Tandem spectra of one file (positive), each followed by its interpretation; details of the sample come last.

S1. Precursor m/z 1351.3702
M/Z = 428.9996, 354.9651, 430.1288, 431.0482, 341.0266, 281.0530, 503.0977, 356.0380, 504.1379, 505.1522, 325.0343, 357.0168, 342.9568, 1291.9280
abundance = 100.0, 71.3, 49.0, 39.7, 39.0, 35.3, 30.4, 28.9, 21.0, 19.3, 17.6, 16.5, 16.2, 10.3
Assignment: Likely siloxane background ion. A better scan would help confirm this. Eluted at 26.5 min.

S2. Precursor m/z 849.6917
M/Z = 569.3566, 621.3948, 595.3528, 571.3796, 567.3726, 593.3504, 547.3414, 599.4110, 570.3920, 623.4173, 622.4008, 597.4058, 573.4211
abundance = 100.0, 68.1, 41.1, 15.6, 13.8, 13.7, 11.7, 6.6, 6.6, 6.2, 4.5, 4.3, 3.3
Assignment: The ion is C53H94NaO6+. A better scan would help confirm this. Some main peaks are unassigned, so the spectrum may be mixed. Eluted at 26.7 min.

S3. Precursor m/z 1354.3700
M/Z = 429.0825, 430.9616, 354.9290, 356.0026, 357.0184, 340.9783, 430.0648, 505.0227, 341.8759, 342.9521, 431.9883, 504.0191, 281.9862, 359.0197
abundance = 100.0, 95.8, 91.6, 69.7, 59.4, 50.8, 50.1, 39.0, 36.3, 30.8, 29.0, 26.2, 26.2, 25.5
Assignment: Likely siloxane background ion. A better scan would help confirm this. Eluted at 26.4 min.

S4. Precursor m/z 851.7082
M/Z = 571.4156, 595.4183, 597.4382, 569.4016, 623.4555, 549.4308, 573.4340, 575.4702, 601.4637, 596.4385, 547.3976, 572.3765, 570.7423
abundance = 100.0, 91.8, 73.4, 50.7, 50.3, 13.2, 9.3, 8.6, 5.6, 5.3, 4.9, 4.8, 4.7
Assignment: Best ion formula, uncertain: C55H95O6+. A better scan would help confirm this. Some main peaks are unassigned, so the spectrum may be mixed. Eluted at 27.2 min.

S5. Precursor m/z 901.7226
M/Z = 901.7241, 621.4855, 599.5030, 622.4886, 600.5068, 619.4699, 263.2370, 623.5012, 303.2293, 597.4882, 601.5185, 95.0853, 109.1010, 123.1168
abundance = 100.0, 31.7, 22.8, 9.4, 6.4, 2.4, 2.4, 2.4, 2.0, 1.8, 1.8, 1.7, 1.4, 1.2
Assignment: Best ion formula, uncertain: C57H98NaO6+. Eluted at 26.8 min.

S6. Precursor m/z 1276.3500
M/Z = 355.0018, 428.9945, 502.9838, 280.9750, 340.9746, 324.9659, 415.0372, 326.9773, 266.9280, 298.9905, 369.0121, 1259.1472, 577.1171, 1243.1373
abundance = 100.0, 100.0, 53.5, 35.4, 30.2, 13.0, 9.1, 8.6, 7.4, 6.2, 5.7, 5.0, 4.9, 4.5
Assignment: Likely siloxane background ion. A better scan would help confirm this. Eluted at 26.1 min.

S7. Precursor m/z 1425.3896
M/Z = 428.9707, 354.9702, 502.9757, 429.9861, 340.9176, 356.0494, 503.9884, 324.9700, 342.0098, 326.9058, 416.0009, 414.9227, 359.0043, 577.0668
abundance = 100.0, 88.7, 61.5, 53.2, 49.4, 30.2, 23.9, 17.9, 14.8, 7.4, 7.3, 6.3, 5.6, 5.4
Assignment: Likely siloxane background ion. A better scan would help confirm this. Eluted at 26.6 min.

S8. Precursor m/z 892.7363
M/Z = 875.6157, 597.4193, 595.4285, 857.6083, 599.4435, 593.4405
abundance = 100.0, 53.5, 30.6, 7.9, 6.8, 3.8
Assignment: Best ion formula, uncertain: C57H98NO6+. A better scan would help confirm this. Some main peaks are unassigned, so the spectrum may be mixed. Eluted at 25.9 min.

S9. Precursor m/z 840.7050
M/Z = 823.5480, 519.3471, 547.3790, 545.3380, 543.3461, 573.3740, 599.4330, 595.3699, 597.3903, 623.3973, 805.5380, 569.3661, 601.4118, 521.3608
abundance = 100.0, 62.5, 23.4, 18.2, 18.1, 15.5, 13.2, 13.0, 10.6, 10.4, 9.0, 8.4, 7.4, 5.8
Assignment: Best ion formula, uncertain: C53H94NO6+. A better scan would help confirm this. Some main peaks are unassigned, so the spectrum may be mixed. Eluted at 25.9 min.

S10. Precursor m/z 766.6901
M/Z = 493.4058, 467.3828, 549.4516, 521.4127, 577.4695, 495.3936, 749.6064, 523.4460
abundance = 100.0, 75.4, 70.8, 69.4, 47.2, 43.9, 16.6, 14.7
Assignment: Best ion formula, uncertain: C47H92NO6+. Some main peaks are unassigned, so the spectrum may be mixed. Eluted at 26.5 min.

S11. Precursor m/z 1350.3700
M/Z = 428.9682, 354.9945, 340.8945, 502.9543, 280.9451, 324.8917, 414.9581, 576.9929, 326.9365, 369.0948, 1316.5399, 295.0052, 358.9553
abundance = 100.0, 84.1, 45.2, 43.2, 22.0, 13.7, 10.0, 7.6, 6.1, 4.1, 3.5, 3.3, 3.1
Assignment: Likely siloxane background ion. A better scan would help confirm this. Eluted at 26.4 min.

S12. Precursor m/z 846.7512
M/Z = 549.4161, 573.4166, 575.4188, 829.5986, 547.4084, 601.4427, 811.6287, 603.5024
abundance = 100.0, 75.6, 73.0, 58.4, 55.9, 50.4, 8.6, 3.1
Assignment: Best ion formula, uncertain: C53H100NO6+. Eluted at 27.1 min.

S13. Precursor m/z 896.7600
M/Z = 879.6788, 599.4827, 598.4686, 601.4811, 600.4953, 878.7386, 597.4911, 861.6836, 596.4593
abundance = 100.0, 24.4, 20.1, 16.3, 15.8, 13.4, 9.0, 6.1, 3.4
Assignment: The ion is C57H100NO6+. The selected precursor is its M+2 isotope peak. Eluted at 26.4 min.

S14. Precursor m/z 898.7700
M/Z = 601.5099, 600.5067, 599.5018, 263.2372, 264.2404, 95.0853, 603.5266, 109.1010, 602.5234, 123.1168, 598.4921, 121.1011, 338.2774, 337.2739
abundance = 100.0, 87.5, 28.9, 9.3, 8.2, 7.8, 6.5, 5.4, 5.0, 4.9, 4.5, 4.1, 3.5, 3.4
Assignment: Small ions: 109.1010 C8H13+, 95.0853 C7H11+. No formula scored well. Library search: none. Eluted at 26.8 min.

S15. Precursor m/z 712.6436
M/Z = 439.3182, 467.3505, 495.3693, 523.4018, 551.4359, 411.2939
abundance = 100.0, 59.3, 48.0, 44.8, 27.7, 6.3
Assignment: The ion is C43H86NO6+. A better scan would help confirm this. Some main peaks are unassigned, so the spectrum may be mixed. Eluted at 25.9 min.

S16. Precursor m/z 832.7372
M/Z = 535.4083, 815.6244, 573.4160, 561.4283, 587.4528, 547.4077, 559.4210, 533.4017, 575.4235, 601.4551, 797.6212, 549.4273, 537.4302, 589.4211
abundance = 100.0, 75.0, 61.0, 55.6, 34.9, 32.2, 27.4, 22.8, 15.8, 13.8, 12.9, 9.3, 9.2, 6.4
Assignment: The ion is C52H98NO6+. A better scan would help confirm this. Some main peaks are unassigned, so the spectrum may be mixed. Eluted at 26.9 min.

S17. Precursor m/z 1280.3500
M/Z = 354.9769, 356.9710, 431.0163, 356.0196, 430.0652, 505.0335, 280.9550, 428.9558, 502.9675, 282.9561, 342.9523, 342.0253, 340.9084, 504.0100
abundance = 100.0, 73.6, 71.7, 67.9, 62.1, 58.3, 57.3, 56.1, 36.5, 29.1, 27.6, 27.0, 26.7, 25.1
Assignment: Likely siloxane background ion. A better scan would help confirm this. Eluted at 26.1 min.

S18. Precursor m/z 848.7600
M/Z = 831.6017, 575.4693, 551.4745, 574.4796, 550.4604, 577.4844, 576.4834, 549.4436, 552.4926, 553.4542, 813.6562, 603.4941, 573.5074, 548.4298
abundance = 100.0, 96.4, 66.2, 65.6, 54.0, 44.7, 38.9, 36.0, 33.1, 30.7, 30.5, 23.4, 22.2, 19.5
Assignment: Best ion formula, uncertain: C53H100NO6+. The selected precursor is its M+2 isotope peak. Eluted at 27.3 min.

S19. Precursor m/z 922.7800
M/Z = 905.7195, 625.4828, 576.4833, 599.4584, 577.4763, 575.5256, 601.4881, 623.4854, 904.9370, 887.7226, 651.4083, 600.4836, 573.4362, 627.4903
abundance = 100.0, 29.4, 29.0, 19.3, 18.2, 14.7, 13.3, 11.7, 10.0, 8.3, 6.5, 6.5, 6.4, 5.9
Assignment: Best ion formula, uncertain: C59H104NO6+. A better scan would help confirm this. Some main peaks are unassigned, so the spectrum may be mixed. Eluted at 26.9 min.

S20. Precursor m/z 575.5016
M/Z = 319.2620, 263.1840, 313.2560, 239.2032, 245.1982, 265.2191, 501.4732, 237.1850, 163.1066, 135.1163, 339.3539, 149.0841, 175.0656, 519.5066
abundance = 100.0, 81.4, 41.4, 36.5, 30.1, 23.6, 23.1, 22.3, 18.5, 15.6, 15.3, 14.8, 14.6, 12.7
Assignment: Best ion formula, uncertain: C37H67O4+. Some main peaks are unassigned, so the spectrum may be mixed. Eluted at 27.2 min.

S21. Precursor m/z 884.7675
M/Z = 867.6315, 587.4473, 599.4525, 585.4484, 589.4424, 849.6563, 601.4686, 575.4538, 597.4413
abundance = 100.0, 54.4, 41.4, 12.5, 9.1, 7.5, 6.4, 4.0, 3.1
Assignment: Best ion formula, uncertain: C56H102NO6+. A better scan would help confirm this. Some main peaks are unassigned, so the spectrum may be mixed. Eluted at 27.0 min.

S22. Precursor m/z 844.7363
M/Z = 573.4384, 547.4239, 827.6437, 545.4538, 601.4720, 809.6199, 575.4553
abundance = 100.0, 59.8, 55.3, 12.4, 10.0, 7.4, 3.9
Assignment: Best ion formula, uncertain: C53H98NO6+. Eluted at 26.6 min.

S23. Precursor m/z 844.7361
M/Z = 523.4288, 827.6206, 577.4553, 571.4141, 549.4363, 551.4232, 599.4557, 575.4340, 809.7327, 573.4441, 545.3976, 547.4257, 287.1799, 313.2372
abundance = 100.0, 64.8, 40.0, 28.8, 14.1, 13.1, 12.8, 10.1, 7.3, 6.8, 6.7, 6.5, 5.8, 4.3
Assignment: The ion is C53H98NO6+. A better scan would help confirm this. Some main peaks are unassigned, so the spectrum may be mixed. Eluted at 27.0 min.

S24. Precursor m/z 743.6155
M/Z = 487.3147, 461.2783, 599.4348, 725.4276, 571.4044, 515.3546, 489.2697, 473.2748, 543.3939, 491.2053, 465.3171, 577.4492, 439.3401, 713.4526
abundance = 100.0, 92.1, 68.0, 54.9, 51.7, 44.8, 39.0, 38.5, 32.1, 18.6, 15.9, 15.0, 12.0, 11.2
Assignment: Best ion formula, uncertain: C45H84NaO6+. A better scan would help confirm this. Some main peaks are unassigned, so the spectrum may be mixed. Eluted at 26.0 min.

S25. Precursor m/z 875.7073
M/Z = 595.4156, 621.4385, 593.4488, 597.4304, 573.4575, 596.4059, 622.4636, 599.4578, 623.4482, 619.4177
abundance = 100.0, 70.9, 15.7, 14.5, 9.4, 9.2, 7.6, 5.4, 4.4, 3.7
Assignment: The ion is C55H96NaO6+. A better scan would help confirm this. Some main peaks are unassigned, so the spectrum may be mixed. Eluted at 26.7 min.

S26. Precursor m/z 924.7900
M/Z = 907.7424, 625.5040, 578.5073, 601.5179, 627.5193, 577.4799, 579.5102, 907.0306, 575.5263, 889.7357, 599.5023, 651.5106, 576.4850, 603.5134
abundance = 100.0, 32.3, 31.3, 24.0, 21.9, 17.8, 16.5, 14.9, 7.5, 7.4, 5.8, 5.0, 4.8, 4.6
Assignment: The ion is C59H104NO6+. The selected precursor is its M+2 isotope peak. Eluted at 27.3 min.

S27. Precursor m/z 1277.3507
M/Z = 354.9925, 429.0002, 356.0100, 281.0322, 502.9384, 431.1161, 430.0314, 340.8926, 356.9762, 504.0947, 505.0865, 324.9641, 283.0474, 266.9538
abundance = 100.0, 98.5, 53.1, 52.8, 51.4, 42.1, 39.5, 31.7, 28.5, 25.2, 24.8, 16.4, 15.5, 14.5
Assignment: Likely siloxane background ion. A better scan would help confirm this. Eluted at 26.2 min.

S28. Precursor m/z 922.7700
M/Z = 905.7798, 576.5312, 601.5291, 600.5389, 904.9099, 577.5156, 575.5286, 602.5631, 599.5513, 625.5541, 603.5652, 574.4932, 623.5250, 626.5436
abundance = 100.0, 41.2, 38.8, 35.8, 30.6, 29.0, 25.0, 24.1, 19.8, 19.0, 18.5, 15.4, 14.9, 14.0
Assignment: Best ion formula, uncertain: C59H102NO6+. The selected precursor is its M+2 isotope peak. Eluted at 26.8 min.

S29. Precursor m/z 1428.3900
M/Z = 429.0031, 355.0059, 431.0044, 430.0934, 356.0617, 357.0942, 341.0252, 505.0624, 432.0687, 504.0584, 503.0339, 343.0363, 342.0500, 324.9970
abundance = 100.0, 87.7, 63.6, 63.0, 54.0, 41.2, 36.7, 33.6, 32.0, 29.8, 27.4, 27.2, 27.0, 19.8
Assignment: Likely siloxane background ion. A better scan would help confirm this. Eluted at 26.6 min.

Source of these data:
Mass spectrometer: LTQ Velos ETD
Sample: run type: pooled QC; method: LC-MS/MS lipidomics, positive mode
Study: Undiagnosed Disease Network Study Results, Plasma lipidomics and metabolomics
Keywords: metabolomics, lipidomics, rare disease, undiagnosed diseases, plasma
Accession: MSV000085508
